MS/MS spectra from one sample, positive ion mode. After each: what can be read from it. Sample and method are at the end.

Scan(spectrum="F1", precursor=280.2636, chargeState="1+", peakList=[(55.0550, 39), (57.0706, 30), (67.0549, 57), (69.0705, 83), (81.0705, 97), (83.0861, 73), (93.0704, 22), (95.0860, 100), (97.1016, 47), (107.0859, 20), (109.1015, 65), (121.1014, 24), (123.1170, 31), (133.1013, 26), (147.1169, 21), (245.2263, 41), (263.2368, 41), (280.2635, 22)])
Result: A weak lead: FA 18:2 amide, C18H33NO, [M+H]+. Retention 10.5 min.
Peaks: 280.2635 = C18H34NO+ precursor | 263.2368 = C18H31O+ (loss of NH3) | 245.2263 = C18H29+ (loss of H2O + NH3) | 147.1169 = C11H15+ (loss of C7H19NO) | 133.1013 = C10H13+ (loss of C8H21NO) | 123.1170 = C9H15+ (loss of C9H19NO) | 121.1014 = C9H13+ (loss of C9H21NO) | 109.1015 = C8H13+ (loss of C10H21NO) | 107.0859 = C8H11+ (loss of C10H23NO) | 97.1016 = C7H13+ (loss of C11H21NO) | 95.0860 = C7H11+ (loss of C11H23NO) | 93.0704 = C7H9+ (loss of C11H25NO) | 83.0861 = C6H11+ (loss of C12H23NO) | 81.0705 = C6H9+ (loss of C12H25NO) | 69.0705 = C5H9+ | 67.0549 = C5H7+ | 57.0706 = C4H9+ | 55.0550 = C4H7+

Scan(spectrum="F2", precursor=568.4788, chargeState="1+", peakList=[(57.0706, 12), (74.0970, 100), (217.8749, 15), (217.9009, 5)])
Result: Composition C30H66NO8+; not identified further. Likely class: Organooxygen compounds. A better scan would help confirm this. Retention 10.5 min.
Peaks: 57.0706 = C4H9+

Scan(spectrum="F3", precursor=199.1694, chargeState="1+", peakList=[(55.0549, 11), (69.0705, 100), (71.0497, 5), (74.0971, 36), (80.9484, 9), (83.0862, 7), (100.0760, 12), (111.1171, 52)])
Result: Ion C12H23O2+, likely [M+H]+ of C12H22O2; structure open. Retention 10.5 min.
Peaks: 111.1171 = C8H15+ (loss of C4H8O2) | 83.0862 = C6H11+ (loss of C6H12O2) | 71.0497 = C4H7O+ (loss of C8H16O) | 69.0705 = C5H9+ (loss of C7H14O2) | 55.0549 = C4H7+ (loss of C8H16O2)

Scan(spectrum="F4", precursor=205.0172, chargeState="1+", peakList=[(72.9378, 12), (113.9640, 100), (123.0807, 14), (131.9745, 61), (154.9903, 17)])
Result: Likely inorganic or metal-containing ion. Retention 10.6 min.

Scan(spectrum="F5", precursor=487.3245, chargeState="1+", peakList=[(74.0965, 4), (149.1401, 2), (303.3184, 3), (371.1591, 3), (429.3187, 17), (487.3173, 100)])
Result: Small ions: 149.1401 C5H17N4O+, 74.0965 C4H12N+. Retention 10.5 min.

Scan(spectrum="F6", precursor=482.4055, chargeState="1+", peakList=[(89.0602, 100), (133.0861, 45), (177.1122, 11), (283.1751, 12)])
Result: Ion C25H56NO7+, likely [M+NH4]+ of C25H52O7; structure open. Likely class: Organooxygen compounds. Retention 10.6 min.
Peaks: 283.1751 = C12H27O7+ (loss of C13H29N)
Candidates for C25H52O7 [M+NH4]+, with the chance of each: 27% CCCCCCCCCCCCCOCCOCCOCCOCCOCCOCCO | 8% CCCCCCCCCCCC(C)OCCOCCOCCOCCOCCOCCO (in silico) | 65% none of these

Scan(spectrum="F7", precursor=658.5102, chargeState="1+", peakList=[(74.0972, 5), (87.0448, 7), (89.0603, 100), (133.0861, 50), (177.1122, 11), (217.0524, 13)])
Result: Ion C33H72NO11+, likely [M+NH4]+ of C33H68O11; structure open. Retention 10.6 min.
Peaks: 177.1122 = C8H17O4+ | 133.0861 = C6H13O3+ | 89.0603 = C4H9O2+ | 87.0448 = C4H7O2+
Candidates for C33H68O11 [M+NH4]+, with the chance of each: 23% C13-Alcohol-10-ethoxylate, CCCCCCCCCCCCCOCCOCCOCCOCCOCCOCCOCCOCCOCCOCCO | 20% CCCCCCCCCCCC(C)OCCOCCOCCOCCOCCOCCOCCOCCOCCOCCO | 5% CC(C)CCCCCCCCCCOCCOCCOCCOCCOCCOCCOCCOCCOCCOCCO | 52% none of these

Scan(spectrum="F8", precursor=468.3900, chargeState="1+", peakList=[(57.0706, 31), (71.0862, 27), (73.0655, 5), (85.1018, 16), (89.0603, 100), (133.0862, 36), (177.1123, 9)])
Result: Tentatively Hexaethylene glycol monododecyl ether, CCCCCCCCCCCCOCCOCCOCCOCCOCCOCCO or a related isomer (C24H50O7, [M+NH4]+). Retention 10.5 min.
Peaks: 85.1018 = C6H13+ | 73.0655 = C4H9O+ | 71.0862 = C5H11+ | 57.0706 = C4H9+
Candidates for C24H50O7 [M+NH4]+, with the chance of each: 57% Hexaethylene glycol monododecyl ether, CCCCCCCCCCCCOCCOCCOCCOCCOCCOCCO | 43% none of these

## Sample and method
Source given for the study: environmental samples
Acquired on: Q Exactive
Preparation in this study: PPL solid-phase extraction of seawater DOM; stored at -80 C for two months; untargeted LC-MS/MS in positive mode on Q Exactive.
Setting: shipboard incubation experiment
Method: LC-MS/MS positive mode, Q Exactive
Material: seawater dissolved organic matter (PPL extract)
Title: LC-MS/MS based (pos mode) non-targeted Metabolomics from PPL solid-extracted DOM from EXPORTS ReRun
